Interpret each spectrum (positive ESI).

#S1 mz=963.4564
DOMINANT [over 50%] | 861.3879 963.4565 [C47H72NaO19+ (precursor)]
MAJOR [15 to 50%] | 535.2521
MINOR [4 to 15%] | 369.1524 [C16H26NaO8+] 697.3195 [C36H50NaO12+] 699.3333 [C36H52NaO12+] 715.3296
Interpretation: Tentative composition C47H72NaO19+. Observed at 384 s.

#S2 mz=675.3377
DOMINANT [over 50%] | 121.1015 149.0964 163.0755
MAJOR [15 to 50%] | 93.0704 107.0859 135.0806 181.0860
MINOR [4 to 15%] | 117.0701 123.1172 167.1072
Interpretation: Formula candidates: C36H51O12+ (97% of fragment height). The first would be C36H50O12 as [M+H]+. If C36H51O12+: main product ions: 181.0860 C10H13O3+, 123.1172 C9H15+, 117.0701 C9H9+, 107.0859 C8H11+, 93.0704 C7H9+. Observed at 384 s.

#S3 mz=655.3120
DOMINANT [over 50%] | 117.0702 [C9H9+] 121.1015 149.0963 163.0755
MAJOR [15 to 50%] | 93.0704 [C7H9+] 107.0859 [C8H11+] 135.0806 145.0648 [C10H9O+] 165.0910 655.3108 [C36H47O11+ (precursor)]
Interpretation: Tentative composition C36H47O11+. This ion alone may not settle the call. Observed at 384 s.

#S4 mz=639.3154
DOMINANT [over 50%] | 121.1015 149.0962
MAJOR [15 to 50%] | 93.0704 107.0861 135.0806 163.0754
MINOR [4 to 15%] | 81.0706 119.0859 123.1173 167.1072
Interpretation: Formula candidates: C36H47O10+ (100% of fragment height). The first would be C36H46O10 as [M+H]+. If C36H47O10+: main product ions: 123.1173 C9H15+, 119.0859 C9H11+, 107.0861 C8H11+, 93.0704 C7H9+, 81.0706 C6H9+. Observed at 384 s.

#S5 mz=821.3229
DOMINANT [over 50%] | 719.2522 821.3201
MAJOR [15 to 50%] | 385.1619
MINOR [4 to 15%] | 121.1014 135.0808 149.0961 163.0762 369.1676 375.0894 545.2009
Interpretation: No confident match or formula. Observed at 385 s.

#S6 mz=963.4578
DOMINANT [over 50%] | 861.3873 963.4561 [C47H72NaO19+ (precursor)]
MAJOR [15 to 50%] | 535.2516
MINOR [4 to 15%] | 369.1526 [C16H26NaO8+] 697.3204 [C36H50NaO12+] 699.3398 715.3279 [C36H52NaO13+]
TRACE [up to 4%] | 121.1012 163.0760 861.2192
Interpretation: Tentative composition C47H72NaO19+. Observed at 385 s.

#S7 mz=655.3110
DOMINANT [over 50%] | 121.1015 149.0963 163.0755
MAJOR [15 to 50%] | 93.0704 [C7H9+] 107.0862 [C8H11+] 117.0702 [C9H9+] 135.0806 145.0650 [C10H9O+] 165.0911 655.3085 [C36H47O11+ (precursor)]
Interpretation: Tentative composition C36H47O11+. This ion alone may not settle the call. Observed at 385 s.

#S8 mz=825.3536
DOMINANT [over 50%] | 723.2813 [C33H48NaO16+] 825.3500 [C38H58NaO18+ (precursor)]
MAJOR [15 to 50%] | 163.0752 549.2336 563.2434 691.2601 [C32H44NaO15+]
MINOR [4 to 15%] | 121.1013 135.0808 383.1686 531.2204
Interpretation: C38H58NaO18+; most likely C38H58O18 as [M+Na]+. No structure assigned. Observed at 386 s.

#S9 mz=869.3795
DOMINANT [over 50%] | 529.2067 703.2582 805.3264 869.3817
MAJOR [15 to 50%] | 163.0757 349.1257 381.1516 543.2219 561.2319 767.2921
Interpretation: No confident match or formula. Observed at 386 s.

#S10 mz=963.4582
DOMINANT [over 50%] | 861.3862 [C42H62NaO17+] 963.4562 [C47H72NaO19+ (precursor)]
MINOR [4 to 15%] | 121.1016 163.0754 535.2499 [C26H40NaO10+] 697.3197 [C36H50NaO12+] 699.3356 715.3369
TRACE [up to 4%] | 93.0700 [C7H9+] 235.7425
Interpretation: Tentative composition C47H72NaO19+. Observed at 387 s.

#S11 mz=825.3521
DOMINANT [over 50%] | 549.2307 723.2830 825.3516 [C38H58NaO18+ (precursor)]
MAJOR [15 to 50%] | 383.1674 [C17H28NaO8+] 531.2196 [C26H36NaO10+] 563.2468 691.2552 [C32H44NaO15+]
MINOR [4 to 15%] | 121.1014 163.0758 389.1938 [C20H30NaO6+]
Interpretation: C38H58NaO18+; most likely C38H58O18 as [M+Na]+. No structure assigned. Observed at 387 s.

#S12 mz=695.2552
DOMINANT [over 50%] | 121.1014 135.0807 163.0755 181.0862 [C10H13O3+]
MAJOR [15 to 50%] | 79.0549 [C6H7+] 93.0704 [C7H9+] 107.0860 [C8H11+] 117.0704 [C9H9+] 145.0647 [C10H9O+] 149.0962
Interpretation: Tentative composition C33H43O16+. Observed at 387 s.

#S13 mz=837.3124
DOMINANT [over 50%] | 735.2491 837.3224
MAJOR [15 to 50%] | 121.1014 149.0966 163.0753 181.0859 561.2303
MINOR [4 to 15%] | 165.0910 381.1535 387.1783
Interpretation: No confident match or formula. Observed at 387 s.

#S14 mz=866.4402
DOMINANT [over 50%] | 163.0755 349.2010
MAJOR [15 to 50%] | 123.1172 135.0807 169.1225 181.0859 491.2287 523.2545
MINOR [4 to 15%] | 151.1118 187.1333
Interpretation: Low-mass fragments fit 123.1172 C9H15+. Observed at 388 s.

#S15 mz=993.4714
DOMINANT [over 50%] | 891.3980 993.4641 [C48H74NaO20+ (precursor)]
MAJOR [15 to 50%] | 859.3748 [C42H60NaO17+]
MINOR [4 to 15%] | 121.1016 149.0961 533.2366 565.2590 713.3124 [C36H50NaO13+] 715.3321 961.4399 [C47H70NaO19+ (CH4O lost)]
Interpretation: Tentative composition C48H74NaO20+. This ion alone may not settle the call. Observed at 388 s.

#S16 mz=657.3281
DOMINANT [over 50%] | 121.1015 149.0963
MAJOR [15 to 50%] | 93.0705 [C7H9+] 107.0859 [C8H11+] 117.0704 [C9H9+] 123.1171 [C9H15+] 135.0808 163.0755 167.1067
MINOR [4 to 15%] | 181.0861 [C10H13O3+]
Interpretation: Tentative composition C36H49O11+. Observed at 389 s.

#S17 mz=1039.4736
DOMINANT [over 50%] | 873.3530 975.4189 1039.4703 [C49H76NaO22+ (precursor)]
MAJOR [15 to 50%] | 551.2471 713.3163 [C36H50NaO13+] 715.3282 [C36H52NaO13+] 731.3205 [C27H55O22+] 905.3809 [C43H62NaO19+] 937.4027
MINOR [4 to 15%] | 855.3399
Interpretation: Tentative composition C49H76NaO22+. This ion alone may not settle the call. Observed at 389 s.

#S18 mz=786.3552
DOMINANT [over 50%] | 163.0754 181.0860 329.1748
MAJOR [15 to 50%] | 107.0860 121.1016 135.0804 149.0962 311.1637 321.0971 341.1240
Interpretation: Low-mass fragments fit 107.0860 C8H11+. Observed at 389 s.

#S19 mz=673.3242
DOMINANT [over 50%] | 121.1015 135.0806 149.0963 163.0755
MAJOR [15 to 50%] | 93.0705 [C7H9+] 107.0861 [C8H11+] 117.0702 [C9H9+] 147.0806 181.0863 [C10H13O3+] 551.2267
Interpretation: Tentative composition C36H49O12+. Observed at 389 s.

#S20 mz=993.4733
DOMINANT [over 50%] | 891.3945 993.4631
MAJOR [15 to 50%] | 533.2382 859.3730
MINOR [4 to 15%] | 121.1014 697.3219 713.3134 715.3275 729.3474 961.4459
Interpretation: Neutral losses: CH4O to 961.4459. Observed at 389 s.

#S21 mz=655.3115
DOMINANT [over 50%] | 117.0702 [C9H9+] 121.1015 135.0807 149.0962 163.0755
MAJOR [15 to 50%] | 93.0704 [C7H9+] 107.0859 [C8H11+] 145.0649 [C10H9O+]
MINOR [4 to 15%] | 105.0703 [C8H9+] 165.0910
Interpretation: Tentative composition C36H47O11+. This ion alone may not settle the call. Observed at 390 s.

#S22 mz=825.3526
DOMINANT [over 50%] | 723.2836 825.3491 [C38H58NaO18+ (precursor)]
MAJOR [15 to 50%] | 531.2226 563.2528 [C22H43O16+] 673.2451
MINOR [4 to 15%] | 401.1788 [C17H30NaO9+] 549.2295 [C26H38NaO11+] 581.2562 [C27H42NaO12+] 691.2531 775.3192
Interpretation: C38H58NaO18+; most likely C38H58O18 as [M+Na]+. No structure assigned. Observed at 391 s.

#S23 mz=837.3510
DOMINANT [over 50%] | 381.1515 [C17H26NaO8+] 561.2294 [C27H38NaO11+] 735.2816 [C34H48NaO16+] 837.3506 [C39H58NaO18+ (precursor)]
MAJOR [15 to 50%] | 121.1015 163.0755 543.2197 [C27H36NaO10+] 545.2383 671.2322
MINOR [4 to 15%] | 529.2056
Interpretation: Tentative composition C39H58NaO18+. Observed at 391 s.

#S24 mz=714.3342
DOMINANT [over 50%] | 163.0754
MAJOR [15 to 50%] | 135.0805 145.0649 [C10H9O+] 147.0804 165.0914 327.1592 [C20H23O4+] 345.1696 [C20H25O5+]
MINOR [4 to 15%] | 109.1012 [C8H13+] 117.0702 [C9H9+] 137.0964 [C9H13O+]
Interpretation: C34H52NO15+; most likely C34H48O15 as [M+NH4]+. No structure assigned. This ion alone may not settle the call. Observed at 391 s.

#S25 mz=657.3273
DOMINANT [over 50%] | 121.1015 149.0962 163.0755
MAJOR [15 to 50%] | 93.0704 [C7H9+] 107.0859 [C8H11+] 117.0702 [C9H9+] 135.0804 181.0863 [C10H13O3+]
MINOR [4 to 15%] | 81.0707 [C6H9+] 123.1171 [C9H15+]
Interpretation: Tentative composition C36H49O11+. Observed at 391 s.

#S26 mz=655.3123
DOMINANT [over 50%] | 117.0702 [C9H9+] 121.1014 135.0806 149.0962 163.0754
MAJOR [15 to 50%] | 93.0704 [C7H9+] 107.0860 [C8H11+] 145.0650 [C10H9O+] 167.1066 655.3149 [C36H47O11+ (precursor)]
Interpretation: Tentative composition C36H47O11+. This ion alone may not settle the call. Observed at 391 s.

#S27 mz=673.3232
DOMINANT [over 50%] | 121.1015 135.0806 149.0962 163.0754
MAJOR [15 to 50%] | 79.0549 [C6H7+] 93.0703 [C7H9+] 107.0860 [C8H11+] 117.0700 [C9H9+] 181.0859 [C10H13O3+] 329.1745 [C20H25O4+]
Interpretation: Tentative composition C36H49O12+. Observed at 391 s.

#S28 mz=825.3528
DOMINANT [over 50%] | 723.2831 825.3500 [C38H58NaO18+ (precursor)]
MAJOR [15 to 50%] | 531.2192 [C26H36NaO10+] 563.2425 673.2446 691.2574 [C32H44NaO15+]
MINOR [4 to 15%] | 513.2089 [C26H34NaO9+] 515.2254 581.2606 [C29H41O12+] 705.2726
Interpretation: C38H58NaO18+; most likely C38H58O18 as [M+Na]+. No structure assigned. A better scan would help confirm this. Observed at 392 s.

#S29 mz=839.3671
DOMINANT [over 50%] | 383.1682 [C17H28NaO8+] 737.2993 839.3666 [C39H60NaO18+ (precursor)]
MAJOR [15 to 50%] | 545.2374 547.2532 563.2458 [C27H40NaO11+] 705.2703 [C33H46NaO15+]
MINOR [4 to 15%] | 121.1014 377.1222 747.3939
Interpretation: Tentative composition C39H60NaO18+. Observed at 392 s.

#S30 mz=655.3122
DOMINANT [over 50%] | 117.0703 [C9H9+] 121.1015 149.0963 163.0755
MAJOR [15 to 50%] | 93.0705 [C7H9+] 107.0860 [C8H11+] 135.0806 145.0650 [C10H9O+]
MINOR [4 to 15%] | 105.0704 [C8H9+] 133.0650 [C9H9O+]
Interpretation: Tentative composition C36H47O11+. This ion alone may not settle the call. Observed at 392 s.

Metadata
Organism: Penstemon hirsutus
Instrument: Orbitrap Fusion
Setting: botanical garden, adult live plants
Material: leaf
Study: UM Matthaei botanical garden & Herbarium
Keywords: Plant peptides
